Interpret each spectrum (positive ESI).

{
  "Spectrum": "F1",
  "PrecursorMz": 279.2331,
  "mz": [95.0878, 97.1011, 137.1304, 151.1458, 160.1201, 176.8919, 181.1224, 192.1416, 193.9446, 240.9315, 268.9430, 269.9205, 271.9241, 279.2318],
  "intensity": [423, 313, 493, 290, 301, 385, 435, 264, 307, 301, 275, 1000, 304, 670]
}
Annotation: Best ion formula, uncertain: C18H31O2+. A better scan would help confirm this. Some main peaks are unassigned, so the spectrum may be mixed. RT = 6.0 min

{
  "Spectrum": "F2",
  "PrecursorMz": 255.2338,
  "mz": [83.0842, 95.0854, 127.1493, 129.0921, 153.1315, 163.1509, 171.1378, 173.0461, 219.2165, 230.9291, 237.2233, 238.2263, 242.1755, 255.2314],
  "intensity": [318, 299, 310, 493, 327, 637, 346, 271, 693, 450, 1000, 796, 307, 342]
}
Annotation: Neutral losses: H2O to 237.2233. Best ion formula, uncertain: C16H31O2+. RT = 6.0 min

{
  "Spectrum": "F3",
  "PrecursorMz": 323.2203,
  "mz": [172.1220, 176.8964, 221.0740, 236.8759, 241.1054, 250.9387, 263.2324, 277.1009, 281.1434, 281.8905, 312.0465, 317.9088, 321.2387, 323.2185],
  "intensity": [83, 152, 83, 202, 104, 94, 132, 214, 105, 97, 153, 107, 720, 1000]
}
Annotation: Best ion formula, uncertain: C17H32NaO4+. This ion alone may not settle the call. Some main peaks are unassigned, so the spectrum may be mixed. RT = 6.1 min

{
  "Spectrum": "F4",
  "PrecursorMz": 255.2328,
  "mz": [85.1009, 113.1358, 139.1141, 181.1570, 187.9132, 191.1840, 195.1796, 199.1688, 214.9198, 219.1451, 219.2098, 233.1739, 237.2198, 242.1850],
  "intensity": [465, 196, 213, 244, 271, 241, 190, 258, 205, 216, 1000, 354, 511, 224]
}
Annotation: Neutral losses: 2 H2O to 219.2098, C4H8 to 199.1688. The ion is C16H31O2+. Some main peaks are unassigned, so the spectrum may be mixed. RT = 6.1 min

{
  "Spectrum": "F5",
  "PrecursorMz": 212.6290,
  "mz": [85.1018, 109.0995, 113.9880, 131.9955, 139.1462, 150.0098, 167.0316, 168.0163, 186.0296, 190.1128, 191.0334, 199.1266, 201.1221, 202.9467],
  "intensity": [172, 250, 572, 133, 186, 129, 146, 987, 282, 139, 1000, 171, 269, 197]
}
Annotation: No annotation. RT = 6.1 min

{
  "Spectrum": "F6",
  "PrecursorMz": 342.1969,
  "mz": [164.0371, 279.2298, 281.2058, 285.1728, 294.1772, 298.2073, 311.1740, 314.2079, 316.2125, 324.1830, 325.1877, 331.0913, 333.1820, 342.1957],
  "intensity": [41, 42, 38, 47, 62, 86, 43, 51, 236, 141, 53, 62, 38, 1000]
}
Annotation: Neutral losses: CO2 to 298.2073. RT = 6.1 min

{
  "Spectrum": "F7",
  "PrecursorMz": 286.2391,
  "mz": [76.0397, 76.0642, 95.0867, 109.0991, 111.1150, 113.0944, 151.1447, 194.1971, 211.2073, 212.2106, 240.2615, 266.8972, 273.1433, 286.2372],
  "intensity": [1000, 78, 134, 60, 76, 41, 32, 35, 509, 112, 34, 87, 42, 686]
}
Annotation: Neutral losses: C2H5NO2 to 211.2073. Tentatively Gly-C14:0, CCCCCCCCCCCCCC(=O)NCC(=O)O or a related isomer (C16H31NO3, [M+H]+). Class: Carboxylic acids and derivatives. A better scan would help confirm this. Estimated probability 0.51. RT = 6.2 min.
Possible structures for C16H31NO3 [M+H]+ (probability): Gly-C14:0, CCCCCCCCCCCCCC(=O)NCC(=O)O: 0.27 | not listed: 0.73

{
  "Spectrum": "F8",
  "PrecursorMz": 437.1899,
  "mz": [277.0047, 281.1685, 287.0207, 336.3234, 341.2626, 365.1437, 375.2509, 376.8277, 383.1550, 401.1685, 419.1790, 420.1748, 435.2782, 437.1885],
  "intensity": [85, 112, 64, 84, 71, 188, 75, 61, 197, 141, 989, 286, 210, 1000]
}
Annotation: Neutral losses: H2O to 419.1790, 2 H2O to 401.1685, 3 H2O to 383.1550. Candidate ion formulas, none certain: C21H29N2O8+ (score 0.18, explains 45%); C16H29N4O10+ (score 0.09, explains 49%). RT = 6.2 min

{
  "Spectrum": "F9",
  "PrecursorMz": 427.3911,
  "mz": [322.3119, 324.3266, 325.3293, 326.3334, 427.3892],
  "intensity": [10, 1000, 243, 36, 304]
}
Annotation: Tentatively carboxymethyl-dimethyl-[3-(octadecanoylamino)propyl]azanium, CCCCCCCCCCCCCCCCCC(=O)NCCC[N+](C)(C)CC(=O)[O-] or a related isomer (C25H50N2O3, [M+H]+). Estimated probability 0.69. RT = 6.2 min.
Possible structures for C25H50N2O3 [M+H]+ (probability): carboxymethyl-dimethyl-[3-(octadecanoylamino)propyl]azanium, CCCCCCCCCCCCCCCCCC(=O)NCCC[N+](C)(C)CC(=O)[O-]: 0.69 | CC(C)CCCCCCCCCCCCCCC(=O)NCCC[N+](C)(C)CC(=O)[O-]: 0.06 | not listed: 0.25

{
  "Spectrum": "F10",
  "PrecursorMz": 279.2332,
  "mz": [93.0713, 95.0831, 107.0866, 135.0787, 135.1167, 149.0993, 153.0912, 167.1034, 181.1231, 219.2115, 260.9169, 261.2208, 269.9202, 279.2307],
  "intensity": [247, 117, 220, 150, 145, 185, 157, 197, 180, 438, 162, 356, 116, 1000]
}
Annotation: Neutral losses: H2O to 261.2208, C2H4O2 to 219.2115. A weak lead: FA 18:3, C18H30O2, [M+H]+. RT = 6.3 min

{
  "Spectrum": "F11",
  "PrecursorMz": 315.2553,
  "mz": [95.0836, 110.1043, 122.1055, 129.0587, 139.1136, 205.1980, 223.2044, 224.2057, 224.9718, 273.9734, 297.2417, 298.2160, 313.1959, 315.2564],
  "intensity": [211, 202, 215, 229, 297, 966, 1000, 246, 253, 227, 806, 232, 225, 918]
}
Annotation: A weak lead: MG 15:1, C18H34O4, [M+H]+. RT = 6.4 min

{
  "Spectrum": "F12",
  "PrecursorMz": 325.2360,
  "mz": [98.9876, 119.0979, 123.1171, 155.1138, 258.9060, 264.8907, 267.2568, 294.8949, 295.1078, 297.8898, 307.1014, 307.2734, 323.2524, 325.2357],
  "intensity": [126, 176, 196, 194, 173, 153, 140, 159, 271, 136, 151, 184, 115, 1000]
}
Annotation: The ion is C17H34NaO4+. This ion alone may not settle the call. Some main peaks are unassigned, so the spectrum may be mixed. RT = 6.4 min

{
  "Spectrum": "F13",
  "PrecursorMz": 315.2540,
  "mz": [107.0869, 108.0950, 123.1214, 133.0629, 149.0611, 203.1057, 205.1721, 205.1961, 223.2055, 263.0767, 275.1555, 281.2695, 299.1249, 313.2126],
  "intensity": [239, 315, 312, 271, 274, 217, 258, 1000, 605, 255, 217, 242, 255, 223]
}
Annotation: Best ion formula, uncertain: C18H35O4+. RT = 6.4 min

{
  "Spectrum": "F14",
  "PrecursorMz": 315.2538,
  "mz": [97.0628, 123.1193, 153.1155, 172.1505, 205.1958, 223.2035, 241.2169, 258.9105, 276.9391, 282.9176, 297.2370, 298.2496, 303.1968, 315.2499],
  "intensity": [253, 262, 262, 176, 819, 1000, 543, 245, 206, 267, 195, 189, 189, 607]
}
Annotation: Best ion formula, uncertain: C18H35O4+. Estimated probability 0.61. RT = 6.5 min

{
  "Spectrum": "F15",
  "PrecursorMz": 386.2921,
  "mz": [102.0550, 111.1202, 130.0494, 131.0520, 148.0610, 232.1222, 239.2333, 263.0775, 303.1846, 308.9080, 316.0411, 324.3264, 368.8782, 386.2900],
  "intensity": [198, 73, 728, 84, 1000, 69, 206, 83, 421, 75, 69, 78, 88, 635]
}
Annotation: Tentatively N-Palmitoyl glutamic acid, CCCCCCCCCCCCCCCC(=O)NC(CCC(=O)O)C(=O)O or a related isomer (C21H39NO5, [M+H]+). Class: Carboxylic acids and derivatives. Estimated probability 0.58. RT = 6.5 min.
Possible structures for C21H39NO5 [M+H]+ (probability): N-Palmitoyl glutamic acid, CCCCCCCCCCCCCCCC(=O)NC(CCC(=O)O)C(=O)O: 0.43 | not listed: 0.57

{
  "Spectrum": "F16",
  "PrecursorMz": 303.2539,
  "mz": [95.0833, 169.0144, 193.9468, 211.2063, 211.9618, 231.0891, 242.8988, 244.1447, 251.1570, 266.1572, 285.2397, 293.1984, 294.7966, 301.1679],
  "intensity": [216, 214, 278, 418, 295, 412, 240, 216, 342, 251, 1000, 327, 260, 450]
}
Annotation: A weak lead: MG 14:0, C17H34O4, [M+H]+. Some main peaks are unassigned, so the spectrum may be mixed. RT = 6.5 min

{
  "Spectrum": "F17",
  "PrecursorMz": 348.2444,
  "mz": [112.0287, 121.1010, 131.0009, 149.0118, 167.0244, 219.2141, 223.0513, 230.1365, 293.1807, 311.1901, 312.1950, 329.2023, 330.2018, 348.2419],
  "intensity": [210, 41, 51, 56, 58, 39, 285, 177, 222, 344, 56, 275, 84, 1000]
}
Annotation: Unknown. RT = 6.7 min

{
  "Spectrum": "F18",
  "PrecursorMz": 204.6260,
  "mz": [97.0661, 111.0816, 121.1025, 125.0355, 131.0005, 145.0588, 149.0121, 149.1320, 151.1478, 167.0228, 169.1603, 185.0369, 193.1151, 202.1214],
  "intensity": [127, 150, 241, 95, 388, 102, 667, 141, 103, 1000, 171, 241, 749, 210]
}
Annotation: Unknown. RT = 6.7 min

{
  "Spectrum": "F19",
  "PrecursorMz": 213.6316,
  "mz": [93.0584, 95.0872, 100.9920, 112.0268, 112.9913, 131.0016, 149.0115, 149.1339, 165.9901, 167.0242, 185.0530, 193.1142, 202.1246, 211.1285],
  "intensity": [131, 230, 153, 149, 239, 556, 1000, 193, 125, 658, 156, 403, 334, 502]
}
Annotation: Not annotated. RT = 6.8 min

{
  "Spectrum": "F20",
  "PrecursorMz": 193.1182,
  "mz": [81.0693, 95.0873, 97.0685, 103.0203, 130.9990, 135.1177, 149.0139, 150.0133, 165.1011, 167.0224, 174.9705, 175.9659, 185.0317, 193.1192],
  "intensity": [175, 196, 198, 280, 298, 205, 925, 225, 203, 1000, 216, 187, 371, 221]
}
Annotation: No confident match or formula. RT = 6.8 min

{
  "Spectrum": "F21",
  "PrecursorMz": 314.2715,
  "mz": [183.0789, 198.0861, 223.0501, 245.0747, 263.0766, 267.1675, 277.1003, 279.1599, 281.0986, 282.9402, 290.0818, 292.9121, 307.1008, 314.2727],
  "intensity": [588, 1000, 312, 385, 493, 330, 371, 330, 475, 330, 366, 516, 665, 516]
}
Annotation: Best ion formula, uncertain: C18H36NO3+. A better scan would help confirm this. Some main peaks are unassigned, so the spectrum may be mixed. RT = 6.8 min

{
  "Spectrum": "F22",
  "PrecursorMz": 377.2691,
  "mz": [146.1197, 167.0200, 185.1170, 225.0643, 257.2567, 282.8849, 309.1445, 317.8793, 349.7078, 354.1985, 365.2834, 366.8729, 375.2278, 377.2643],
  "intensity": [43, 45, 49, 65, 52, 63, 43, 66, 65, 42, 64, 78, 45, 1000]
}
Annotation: Best ion formula, uncertain: C21H38NaO4+. This ion alone may not settle the call. RT = 7.0 min

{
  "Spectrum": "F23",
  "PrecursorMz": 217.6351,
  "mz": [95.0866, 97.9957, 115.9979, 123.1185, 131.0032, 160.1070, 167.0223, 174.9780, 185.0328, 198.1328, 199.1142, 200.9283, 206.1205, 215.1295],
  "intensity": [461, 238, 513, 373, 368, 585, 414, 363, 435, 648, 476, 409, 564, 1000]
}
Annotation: No confident match or formula. RT = 7.0 min

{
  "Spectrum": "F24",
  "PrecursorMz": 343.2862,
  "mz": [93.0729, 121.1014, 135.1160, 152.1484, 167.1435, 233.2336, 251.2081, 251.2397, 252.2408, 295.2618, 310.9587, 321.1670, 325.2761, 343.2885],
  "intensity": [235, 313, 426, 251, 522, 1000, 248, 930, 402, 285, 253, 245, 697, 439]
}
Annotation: Neutral losses: H2O to 325.2761. Best ion formula, uncertain: C20H39O4+. Estimated probability 0.52. RT = 7.0 min

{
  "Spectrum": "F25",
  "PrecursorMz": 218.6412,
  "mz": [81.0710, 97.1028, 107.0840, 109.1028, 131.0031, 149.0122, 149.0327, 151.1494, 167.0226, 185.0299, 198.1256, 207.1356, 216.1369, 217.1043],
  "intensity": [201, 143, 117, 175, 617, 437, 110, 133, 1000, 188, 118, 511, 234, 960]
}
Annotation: Not annotated. RT = 7.4 min

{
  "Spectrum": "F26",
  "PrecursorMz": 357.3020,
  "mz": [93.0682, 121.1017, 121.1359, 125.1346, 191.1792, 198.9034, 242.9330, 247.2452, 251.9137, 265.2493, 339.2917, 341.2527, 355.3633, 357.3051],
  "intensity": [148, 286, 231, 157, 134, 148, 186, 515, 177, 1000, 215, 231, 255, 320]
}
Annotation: Neutral losses: H2O to 339.2917. Best ion formula, uncertain: C21H41O4+. Some main peaks are unassigned, so the spectrum may be mixed. RT = 7.4 min

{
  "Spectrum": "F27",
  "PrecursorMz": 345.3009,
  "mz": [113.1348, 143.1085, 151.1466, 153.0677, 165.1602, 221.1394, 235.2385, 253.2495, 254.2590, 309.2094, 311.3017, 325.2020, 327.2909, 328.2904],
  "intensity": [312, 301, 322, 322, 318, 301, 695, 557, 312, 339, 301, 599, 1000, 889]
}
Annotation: Neutral losses: H2O to 327.2909. Best ion formula, uncertain: C20H41O4+. Some main peaks are unassigned, so the spectrum may be mixed. RT = 7.4 min

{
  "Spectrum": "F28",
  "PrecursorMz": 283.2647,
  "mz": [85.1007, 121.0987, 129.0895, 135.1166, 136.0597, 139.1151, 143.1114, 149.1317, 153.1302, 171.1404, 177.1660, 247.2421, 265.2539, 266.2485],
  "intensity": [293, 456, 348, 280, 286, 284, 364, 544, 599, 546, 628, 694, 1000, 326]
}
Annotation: Neutral losses: H2O to 265.2539, 2 H2O to 247.2421. The ion is C18H35O2+. Some main peaks are unassigned, so the spectrum may be mixed. RT = 7.7 min

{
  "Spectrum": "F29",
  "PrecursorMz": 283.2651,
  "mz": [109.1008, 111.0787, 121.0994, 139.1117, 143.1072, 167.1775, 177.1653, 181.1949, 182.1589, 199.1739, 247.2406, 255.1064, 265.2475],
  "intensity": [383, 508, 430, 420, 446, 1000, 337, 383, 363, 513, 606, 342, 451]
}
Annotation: Ion C18H35O2+, likely [M+H]+ of C18H34O2; structure open. Estimated probability 0.89. RT = 7.8 min.
Possible structures for C18H34O2 [M+H]+ (probability): 5-tetradecyloxolan-2-one, CCCCCCCCCCCCCCC1CCC(=O)O1: 0.11 | not listed: 0.89

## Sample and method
Sample origin: Homo sapiens
MS platform: maXis
Extract: ethanol-water 1:1
Material: facial skin swab
Clinical group: healthy
Method: C18 reverse phase, ESI positive, maXis
Project: Shiseido skin samples
